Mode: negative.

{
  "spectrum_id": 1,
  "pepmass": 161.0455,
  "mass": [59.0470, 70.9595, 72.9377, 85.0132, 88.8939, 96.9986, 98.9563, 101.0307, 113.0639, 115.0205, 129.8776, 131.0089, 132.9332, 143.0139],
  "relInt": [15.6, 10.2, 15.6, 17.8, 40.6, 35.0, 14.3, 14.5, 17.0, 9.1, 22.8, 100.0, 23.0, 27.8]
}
Ion formula probably C6H9O5-. Much of the strong signal is not assigned to this ion. Observed at 1333 s. Collision energy 35.

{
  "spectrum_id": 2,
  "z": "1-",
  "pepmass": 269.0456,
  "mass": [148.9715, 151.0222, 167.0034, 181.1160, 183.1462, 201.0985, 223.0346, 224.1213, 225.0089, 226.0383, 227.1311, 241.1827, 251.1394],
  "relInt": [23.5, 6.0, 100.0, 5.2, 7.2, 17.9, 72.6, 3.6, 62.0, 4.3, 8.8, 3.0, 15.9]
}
Ion formula C15H9O5-; adduct and structure open. A better scan would help confirm this. Much of the strong signal is not assigned to this ion. Observed at 1333 s. Collision energy 35.

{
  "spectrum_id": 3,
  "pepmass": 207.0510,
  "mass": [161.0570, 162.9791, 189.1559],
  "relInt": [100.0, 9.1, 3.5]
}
Ion formula probably C7H11O7-. A better scan would help confirm this. Much of the strong signal is not assigned to this ion. The spectrum may be mixed. Observed at 1354 s. Collision energy 35.

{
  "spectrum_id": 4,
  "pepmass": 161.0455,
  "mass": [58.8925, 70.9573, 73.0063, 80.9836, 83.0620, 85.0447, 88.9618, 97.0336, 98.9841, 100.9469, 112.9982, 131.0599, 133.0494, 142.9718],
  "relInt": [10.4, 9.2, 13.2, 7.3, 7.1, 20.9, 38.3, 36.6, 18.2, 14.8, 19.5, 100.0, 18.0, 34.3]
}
Ion formula probably C6H9O5-. This ion alone may not settle the call. Much of the strong signal is not assigned to this ion. Observed at 1361 s. Collision energy 35.

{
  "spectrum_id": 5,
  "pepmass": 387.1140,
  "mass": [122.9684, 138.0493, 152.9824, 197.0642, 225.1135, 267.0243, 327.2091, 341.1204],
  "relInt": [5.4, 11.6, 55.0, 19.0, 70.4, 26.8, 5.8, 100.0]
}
Ion formula probably C13H23O13-. This ion alone may not settle the call. Much of the strong signal is not assigned to this ion. The spectrum may be mixed. Observed at 1367 s. Collision energy 35.

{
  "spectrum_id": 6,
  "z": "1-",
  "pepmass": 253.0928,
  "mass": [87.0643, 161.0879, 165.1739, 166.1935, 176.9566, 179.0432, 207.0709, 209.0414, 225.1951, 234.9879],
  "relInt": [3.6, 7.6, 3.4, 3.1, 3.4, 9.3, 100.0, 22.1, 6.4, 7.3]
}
Ion formula probably C9H17O8-. A better scan would help confirm this. Much of the strong signal is not assigned to this ion. Observed at 1367 s. Collision energy 35.

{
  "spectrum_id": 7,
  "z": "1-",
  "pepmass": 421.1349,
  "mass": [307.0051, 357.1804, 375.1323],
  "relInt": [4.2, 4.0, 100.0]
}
Ion formula probably C17H25O12-. Observed at 1375 s. Collision energy 35.

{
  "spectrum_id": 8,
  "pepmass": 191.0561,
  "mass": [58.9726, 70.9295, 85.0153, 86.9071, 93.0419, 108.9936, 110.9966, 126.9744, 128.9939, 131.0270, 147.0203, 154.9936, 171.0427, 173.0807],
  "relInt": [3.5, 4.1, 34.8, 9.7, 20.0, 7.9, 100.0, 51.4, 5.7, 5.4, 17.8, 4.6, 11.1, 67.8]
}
Ion formula C7H11O6-; adduct and structure open. A better scan would help confirm this. Much of the strong signal is not assigned to this ion. The spectrum may be mixed. Observed at 1384 s. Collision energy 35.

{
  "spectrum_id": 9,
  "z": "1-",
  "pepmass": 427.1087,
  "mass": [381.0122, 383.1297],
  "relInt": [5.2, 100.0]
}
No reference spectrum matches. Ranked ion formulas (unconfirmed): C26H20O4P-, score 0.14. Observed at 1388 s. Collision energy 35.

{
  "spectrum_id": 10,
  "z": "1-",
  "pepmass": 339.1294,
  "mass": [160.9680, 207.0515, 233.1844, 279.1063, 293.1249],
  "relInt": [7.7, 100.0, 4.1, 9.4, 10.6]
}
Ion formula probably C13H23O10-. Observed at 1403 s. Collision energy 35.
Assigned peaks: 207.0515 = C7H11O7-; 293.1249 = C12H21O8- (loss of CH2O2)

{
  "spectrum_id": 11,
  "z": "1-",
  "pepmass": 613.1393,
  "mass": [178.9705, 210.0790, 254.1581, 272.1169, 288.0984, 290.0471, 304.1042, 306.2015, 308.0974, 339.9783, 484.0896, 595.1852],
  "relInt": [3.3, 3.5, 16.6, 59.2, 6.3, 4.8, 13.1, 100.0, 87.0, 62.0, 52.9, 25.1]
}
Ion formula probably C20H30N4O16P-. Observed at 1405 s. Collision energy 35.
Possible structures for C20H31N4O16P [M-H]- (probability): CMP-N-acetyl-beta-neuraminate, CC(=O)NC1C(O)CC(OP(=O)(O)OCC2OC(n3ccc(N)nc3=O)C(O)C2O)(C(=O)O)OC1C(O)C(O)CO: 0.39; none of these: 0.61
Assigned peaks: 272.1169 = C11H19N3O3P-; 288.0984 = C14H14N3O4-; 304.1042 = C12H18NO8-; 484.0896 = C19H21N2O11P-•

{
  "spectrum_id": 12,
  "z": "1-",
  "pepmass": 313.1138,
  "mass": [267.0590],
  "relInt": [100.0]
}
Ion formula probably C11H21O10-. This ion alone may not settle the call. Much of the strong signal is not assigned to this ion. Observed at 1415 s. Collision energy 35.

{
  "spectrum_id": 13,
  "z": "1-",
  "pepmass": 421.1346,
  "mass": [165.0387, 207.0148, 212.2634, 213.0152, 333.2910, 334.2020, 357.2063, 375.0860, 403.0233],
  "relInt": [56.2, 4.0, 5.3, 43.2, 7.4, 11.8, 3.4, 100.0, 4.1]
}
Ion formula C17H25O12-; adduct and structure open. A better scan would help confirm this. Much of the strong signal is not assigned to this ion. Observed at 1419 s. Collision energy 35.

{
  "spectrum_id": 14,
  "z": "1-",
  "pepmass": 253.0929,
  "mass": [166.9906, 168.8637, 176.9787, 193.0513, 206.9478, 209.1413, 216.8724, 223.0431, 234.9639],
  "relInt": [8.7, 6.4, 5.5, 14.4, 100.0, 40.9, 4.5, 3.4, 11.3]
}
Ion formula probably C9H17O8-. A better scan would help confirm this. Much of the strong signal is not assigned to this ion. Observed at 1430 s. Collision energy 35.

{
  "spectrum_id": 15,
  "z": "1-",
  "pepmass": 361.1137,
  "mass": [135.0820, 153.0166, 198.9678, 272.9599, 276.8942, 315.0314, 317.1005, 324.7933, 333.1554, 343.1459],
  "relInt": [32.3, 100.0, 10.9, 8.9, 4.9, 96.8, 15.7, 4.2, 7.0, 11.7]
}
Ion formula probably C15H21O10-. This ion alone may not settle the call. Much of the strong signal is not assigned to this ion. Observed at 1433 s. Collision energy 35.

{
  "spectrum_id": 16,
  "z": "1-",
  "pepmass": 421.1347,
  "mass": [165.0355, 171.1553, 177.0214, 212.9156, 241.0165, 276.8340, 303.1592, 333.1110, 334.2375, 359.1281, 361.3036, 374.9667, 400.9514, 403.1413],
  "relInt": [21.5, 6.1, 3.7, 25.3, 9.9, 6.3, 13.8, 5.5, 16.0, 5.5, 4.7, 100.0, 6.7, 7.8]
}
Ion formula C17H25O12-; adduct and structure open. A better scan would help confirm this. Much of the strong signal is not assigned to this ion. Observed at 1444 s. Collision energy 35.

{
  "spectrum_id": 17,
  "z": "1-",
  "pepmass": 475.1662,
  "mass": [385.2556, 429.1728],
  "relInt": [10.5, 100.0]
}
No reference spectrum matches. Ranked ion formulas (unconfirmed): C30H23N2O4-, score 0.39. Observed at 1447 s. Collision energy 35.

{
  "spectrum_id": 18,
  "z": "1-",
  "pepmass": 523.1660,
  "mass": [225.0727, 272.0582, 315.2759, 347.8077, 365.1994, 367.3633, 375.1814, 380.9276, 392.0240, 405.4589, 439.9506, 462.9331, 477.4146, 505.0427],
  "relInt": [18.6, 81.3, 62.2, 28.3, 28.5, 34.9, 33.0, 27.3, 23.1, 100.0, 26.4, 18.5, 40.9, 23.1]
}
Ion formula probably C19H30F3O13-. This ion alone may not settle the call. Much of the strong signal is not assigned to this ion. Observed at 1467 s. Collision energy 35.

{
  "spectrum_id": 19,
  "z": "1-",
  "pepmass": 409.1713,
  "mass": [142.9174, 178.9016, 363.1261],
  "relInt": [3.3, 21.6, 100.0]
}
Ion formula C17H29O11-; adduct and structure open. A better scan would help confirm this. Observed at 1469 s. Collision energy 35.

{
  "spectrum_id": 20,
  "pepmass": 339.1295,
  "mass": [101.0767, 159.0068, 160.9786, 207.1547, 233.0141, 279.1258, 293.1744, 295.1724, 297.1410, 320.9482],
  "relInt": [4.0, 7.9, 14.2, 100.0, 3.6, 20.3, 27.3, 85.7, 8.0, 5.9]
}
Ion formula probably C13H23O10-. A better scan would help confirm this. Much of the strong signal is not assigned to this ion. Observed at 1483 s. Collision energy 35.

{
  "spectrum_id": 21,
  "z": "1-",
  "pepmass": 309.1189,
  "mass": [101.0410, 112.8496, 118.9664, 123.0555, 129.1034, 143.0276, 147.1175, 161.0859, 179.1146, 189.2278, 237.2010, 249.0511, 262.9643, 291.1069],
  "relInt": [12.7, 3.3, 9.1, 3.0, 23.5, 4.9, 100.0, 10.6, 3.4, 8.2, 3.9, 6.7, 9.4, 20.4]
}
Ion formula probably C12H21O9-. A better scan would help confirm this. Observed at 1490 s. Collision energy 35.

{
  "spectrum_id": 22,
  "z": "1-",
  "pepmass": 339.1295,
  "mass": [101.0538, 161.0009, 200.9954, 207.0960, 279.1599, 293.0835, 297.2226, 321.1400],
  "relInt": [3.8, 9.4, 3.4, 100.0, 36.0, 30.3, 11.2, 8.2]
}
Ion formula C13H23O10-; adduct and structure open. A better scan would help confirm this. Much of the strong signal is not assigned to this ion. Observed at 1517 s. Collision energy 35.

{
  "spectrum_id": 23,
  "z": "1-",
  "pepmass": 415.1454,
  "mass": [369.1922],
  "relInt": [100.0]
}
Ion formula probably C15H27O13-. This ion alone may not settle the call. Much of the strong signal is not assigned to this ion. Observed at 1522 s. Collision energy 35.

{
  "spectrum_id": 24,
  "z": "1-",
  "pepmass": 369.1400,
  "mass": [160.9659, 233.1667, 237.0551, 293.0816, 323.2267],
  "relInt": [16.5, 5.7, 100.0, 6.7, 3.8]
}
Ion formula probably C14H25O11-. A better scan would help confirm this. Much of the strong signal is not assigned to this ion. Observed at 1523 s. Collision energy 35.

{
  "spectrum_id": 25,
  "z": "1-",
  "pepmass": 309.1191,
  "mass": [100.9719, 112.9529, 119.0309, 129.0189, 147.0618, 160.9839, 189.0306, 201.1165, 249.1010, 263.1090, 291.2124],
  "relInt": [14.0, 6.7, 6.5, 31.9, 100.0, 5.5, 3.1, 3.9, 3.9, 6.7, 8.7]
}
Ion formula probably C12H21O9-. Much of the strong signal is not assigned to this ion. Observed at 1546 s. Collision energy 35.

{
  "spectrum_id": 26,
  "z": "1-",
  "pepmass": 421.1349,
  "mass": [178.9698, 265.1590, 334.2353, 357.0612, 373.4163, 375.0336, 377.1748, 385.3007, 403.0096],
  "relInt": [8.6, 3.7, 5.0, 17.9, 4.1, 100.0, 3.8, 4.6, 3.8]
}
Ion formula C17H25O12-; adduct and structure open. A better scan would help confirm this. Much of the strong signal is not assigned to this ion. Observed at 1546 s. Collision energy 35.

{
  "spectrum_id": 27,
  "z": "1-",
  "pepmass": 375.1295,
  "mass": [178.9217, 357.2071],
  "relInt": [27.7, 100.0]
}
Ion formula C16H23O10-; adduct and structure open. A better scan would help confirm this. Much of the strong signal is not assigned to this ion. Observed at 1576 s. Collision energy 35.

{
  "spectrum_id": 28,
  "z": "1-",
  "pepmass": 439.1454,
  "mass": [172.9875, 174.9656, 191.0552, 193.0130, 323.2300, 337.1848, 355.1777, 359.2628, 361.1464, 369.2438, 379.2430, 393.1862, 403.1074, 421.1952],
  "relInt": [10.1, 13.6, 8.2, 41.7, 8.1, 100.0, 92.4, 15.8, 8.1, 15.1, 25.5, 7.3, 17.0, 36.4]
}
Ion formula probably C17H27O13-. This ion alone may not settle the call. Much of the strong signal is not assigned to this ion. Observed at 1576 s. Collision energy 35.

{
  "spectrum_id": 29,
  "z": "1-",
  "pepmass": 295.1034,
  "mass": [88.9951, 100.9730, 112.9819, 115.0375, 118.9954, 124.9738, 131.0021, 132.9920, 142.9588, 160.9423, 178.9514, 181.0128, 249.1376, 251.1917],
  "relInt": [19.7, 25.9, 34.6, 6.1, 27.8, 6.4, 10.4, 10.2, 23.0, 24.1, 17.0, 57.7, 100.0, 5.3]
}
Ion formula C11H19O9-; adduct and structure open. A better scan would help confirm this. Much of the strong signal is not assigned to this ion. Observed at 1585 s. Collision energy 35.

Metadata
Listed for the study as a whole: Petroselinum crispum, blank sample
MS platform: LTQ-FT (Thermo Fisher Scientific)
This injection: organism: Petroselinum crispum; treatment: greenhouse grown, 34S labeled; cultivar: Paramount; tissue: shoot
Dataset: LC-MS analysis of parsley
